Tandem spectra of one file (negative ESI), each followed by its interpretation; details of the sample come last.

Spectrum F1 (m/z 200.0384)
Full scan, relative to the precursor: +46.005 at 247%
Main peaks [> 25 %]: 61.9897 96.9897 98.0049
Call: Best ion formula, uncertain: C8H10NO3S-. This scan alone may not settle the call. Observed at 198 s. Collision energy 30.

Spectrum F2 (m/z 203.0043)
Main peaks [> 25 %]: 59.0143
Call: Formula candidates: C4H11O5S2-, score 0.25. Low-mass fragments fit 59.0143 C2H3O2-. Observed at 201 s. Collision energy 30.

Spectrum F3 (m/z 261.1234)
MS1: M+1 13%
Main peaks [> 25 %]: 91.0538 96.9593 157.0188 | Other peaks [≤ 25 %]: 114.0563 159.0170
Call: Best ion formula, uncertain: C14H17N2O3-. This scan alone may not settle the call. Much of the strong signal is not assigned to this ion. Observed at 224 s. Collision energy 30.

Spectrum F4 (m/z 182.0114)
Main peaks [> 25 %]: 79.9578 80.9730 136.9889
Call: Composition C4H8NO5S-; not identified further. This scan alone may not settle the call. The spectrum may be mixed. Observed at 227 s. Collision energy 30.

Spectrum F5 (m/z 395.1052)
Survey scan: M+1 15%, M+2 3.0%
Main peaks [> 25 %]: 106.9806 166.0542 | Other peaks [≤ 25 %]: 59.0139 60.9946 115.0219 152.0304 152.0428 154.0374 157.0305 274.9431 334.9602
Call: Low-mass fragments fit 59.0139 C2H3O2-. Observed at 230 s. Collision energy 30.

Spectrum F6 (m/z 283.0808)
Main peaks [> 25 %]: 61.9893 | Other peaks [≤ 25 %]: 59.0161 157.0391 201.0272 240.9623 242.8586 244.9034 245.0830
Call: Best ion formula, uncertain: C13H15O7-. This ion alone may not settle the call. Much of the strong signal is not assigned to this ion. The spectrum may be mixed. Observed at 233 s. Collision energy 30.

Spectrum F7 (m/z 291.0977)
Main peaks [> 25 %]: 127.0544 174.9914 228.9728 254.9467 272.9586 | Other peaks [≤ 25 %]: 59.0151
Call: Tentatively Antineoplaston A10, O=C1CCC(NC(=O)Cc2ccccc2)C(=O)N1 (C13H14N2O3, [M+HCOO]-). The spectrum may be mixed. Observed at 239 s. Collision energy 30.

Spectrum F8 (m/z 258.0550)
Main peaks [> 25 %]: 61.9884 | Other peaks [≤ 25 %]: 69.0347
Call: Best ion formula, uncertain: C9H12N3O4S-. Observed at 243 s. Collision energy 30.
Peak assignments: 69.0347 = C4H5O-

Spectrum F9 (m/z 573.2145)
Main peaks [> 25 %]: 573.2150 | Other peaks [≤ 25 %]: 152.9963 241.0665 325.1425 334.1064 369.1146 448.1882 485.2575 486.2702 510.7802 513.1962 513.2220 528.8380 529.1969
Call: Losses from the precursor: C2H4O2 to 513.1962. Observed at 247 s. Collision energy 30.

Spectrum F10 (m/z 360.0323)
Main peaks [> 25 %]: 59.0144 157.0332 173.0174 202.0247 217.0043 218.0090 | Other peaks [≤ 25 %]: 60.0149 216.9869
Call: Formula candidates: C12H14N3O6S2-, score 0.66. If right, neutral C12H15N3O6S2, [M-H]-. Assuming C12H14N3O6S2-: main product ions: 173.0174 C9H5N2S-, 157.0332 C7H9O2S-, 59.0144 C2H3O2-. Observed at 250 s. Collision energy 30.

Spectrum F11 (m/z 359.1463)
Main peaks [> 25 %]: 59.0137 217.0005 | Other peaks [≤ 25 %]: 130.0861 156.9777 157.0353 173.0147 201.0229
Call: Formula candidates: C16H27N2O3S2-, score 0.13. Low-mass fragments fit 59.0137 C2H3O2-. The spectrum may be mixed. Observed at 258 s. Collision energy 30.

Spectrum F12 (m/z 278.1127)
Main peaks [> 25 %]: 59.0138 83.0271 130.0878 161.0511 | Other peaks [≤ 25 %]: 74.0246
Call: Low-mass fragments fit 130.0878 C6H12NO2-, 74.0246 C2H4NO2-, 59.0138 C2H3O2-. Observed at 267 s. Collision energy 30.

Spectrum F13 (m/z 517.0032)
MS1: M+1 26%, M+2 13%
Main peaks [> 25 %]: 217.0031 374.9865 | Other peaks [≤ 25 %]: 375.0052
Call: Reads as metal adduct ion. Observed at 270 s. Collision energy 30.

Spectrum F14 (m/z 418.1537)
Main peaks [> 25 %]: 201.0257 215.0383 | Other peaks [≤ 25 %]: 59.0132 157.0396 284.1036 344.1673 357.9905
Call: Low-mass fragments fit 59.0132 C2H3O2-. The spectrum may be mixed. Observed at 271 s. Collision energy 30.

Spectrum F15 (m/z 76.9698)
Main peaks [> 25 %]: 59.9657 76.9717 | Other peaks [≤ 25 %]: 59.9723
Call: Reads as inorganic or metal-containing ion. Observed at 274 s. Collision energy 30.

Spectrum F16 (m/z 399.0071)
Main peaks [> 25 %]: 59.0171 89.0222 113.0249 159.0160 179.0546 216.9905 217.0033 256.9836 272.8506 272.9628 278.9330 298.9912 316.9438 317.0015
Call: Formula candidates: C13H11N4O7S2-, score 0.11. Low-mass fragments fit 113.0249 C5H5O3-. Often a marker: 113.0249 (hexuronic acid or hexose fragment); isomers are possible. The spectrum may be mixed. Observed at 277 s. Collision energy 30.

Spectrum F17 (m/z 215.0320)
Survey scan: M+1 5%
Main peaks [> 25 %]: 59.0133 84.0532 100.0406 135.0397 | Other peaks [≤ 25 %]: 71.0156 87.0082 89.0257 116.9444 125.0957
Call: Best ion formula, uncertain: C5H12O7P-. Much of the strong signal is not assigned to this ion. Observed at 283 s. Collision energy 30.

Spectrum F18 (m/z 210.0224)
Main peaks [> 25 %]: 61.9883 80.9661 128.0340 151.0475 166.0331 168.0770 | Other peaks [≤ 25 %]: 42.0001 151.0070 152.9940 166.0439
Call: Losses from the precursor: CO2 to 166.0331. The spectrum may be mixed. Observed at 285 s. Collision energy 30.

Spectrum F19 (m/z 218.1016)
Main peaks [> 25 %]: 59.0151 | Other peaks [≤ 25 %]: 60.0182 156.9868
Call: Composition C9H16NO5-; not identified further. This scan alone may not settle the call. The spectrum may be mixed. Observed at 286 s. Collision energy 30.

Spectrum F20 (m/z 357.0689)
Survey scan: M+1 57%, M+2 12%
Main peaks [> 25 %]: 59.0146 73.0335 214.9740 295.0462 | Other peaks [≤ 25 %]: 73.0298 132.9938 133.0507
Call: Low-mass fragments fit 73.0298 C3H5O2-, 59.0146 C2H3O2-. Observed at 292 s. Collision energy 30.

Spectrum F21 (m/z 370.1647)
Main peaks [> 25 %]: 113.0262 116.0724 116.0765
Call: Best ion formula, uncertain: C21H24NO5-. The spectrum may be mixed. Observed at 293 s. Collision energy 30.
Peak assignments: 116.0724 = C5H10NO2-

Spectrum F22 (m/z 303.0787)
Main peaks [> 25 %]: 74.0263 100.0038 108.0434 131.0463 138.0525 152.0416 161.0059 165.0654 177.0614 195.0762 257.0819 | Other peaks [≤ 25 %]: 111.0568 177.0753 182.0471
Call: Low-mass fragments fit 111.0568 C5H7N2O-, 100.0038 C3H2NO3-. Observed at 294 s. Collision energy 30.

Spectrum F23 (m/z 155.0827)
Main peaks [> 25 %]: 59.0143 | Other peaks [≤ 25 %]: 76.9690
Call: Composition C7H11N2O2-; not identified further. The spectrum may be mixed. Observed at 294 s. Collision energy 30.
Peak assignments: 59.0143 = C2H3O2- (loss of C5H8N2)

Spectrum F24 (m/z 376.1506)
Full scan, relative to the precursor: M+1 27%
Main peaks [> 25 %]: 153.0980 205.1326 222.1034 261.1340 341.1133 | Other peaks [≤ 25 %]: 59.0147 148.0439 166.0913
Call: Formula candidates: C16H27NO7P-, score 0.13. Losses from the precursor: H2O + NH3 to 341.1133. Low-mass fragments fit 59.0147 C2H3O2-. Observed at 301 s. Collision energy 30.

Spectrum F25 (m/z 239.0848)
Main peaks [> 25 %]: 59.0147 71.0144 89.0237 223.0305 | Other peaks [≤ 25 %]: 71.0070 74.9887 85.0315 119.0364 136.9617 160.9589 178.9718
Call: Low-mass fragments fit 71.0144 C3H3O2-, 59.0147 C2H3O2-. Observed at 302 s. Collision energy 30.

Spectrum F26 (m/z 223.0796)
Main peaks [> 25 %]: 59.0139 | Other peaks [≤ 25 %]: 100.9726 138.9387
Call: Formula candidates: C12H15O2S-, score 0.17. Low-mass fragments fit 59.0139 C2H3O2-. Observed at 302 s. Collision energy 30.

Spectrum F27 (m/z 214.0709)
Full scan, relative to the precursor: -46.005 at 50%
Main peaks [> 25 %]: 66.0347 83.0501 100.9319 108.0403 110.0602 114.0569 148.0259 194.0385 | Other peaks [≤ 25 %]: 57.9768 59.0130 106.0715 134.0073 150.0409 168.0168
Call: Best ion formula, uncertain: C9H12NO5-. This ion alone may not settle the call. Observed at 304 s. Collision energy 30.

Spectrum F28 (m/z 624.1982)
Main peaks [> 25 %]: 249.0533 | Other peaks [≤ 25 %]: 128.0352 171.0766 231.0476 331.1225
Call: Low-mass fragments fit 171.0766 C7H11N2O3-, 128.0352 C5H6NO3-. Observed at 306 s. Collision energy 30.

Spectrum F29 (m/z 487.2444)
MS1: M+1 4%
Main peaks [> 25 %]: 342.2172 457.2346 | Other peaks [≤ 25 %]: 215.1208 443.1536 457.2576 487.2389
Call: Formula candidates: C24H40O8P-, score 0.62. If right, neutral C24H41O8P, [M-H]-. Losses from the precursor: CH2O to 457.2346. Observed at 308 s. Collision energy 30.

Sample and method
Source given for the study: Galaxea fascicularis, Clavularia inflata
Acquired on: ABI Sciex 6600 TripleTOF
Sample metadata: material: whole coral holobiont; treatment: heat stress (33 °C); time: 72 h; method: HILIC, negative mode; chromatography: HILIC; ACQUITY UPLC BEH Amide (100 x 2.1mm,1.7um)
Dataset: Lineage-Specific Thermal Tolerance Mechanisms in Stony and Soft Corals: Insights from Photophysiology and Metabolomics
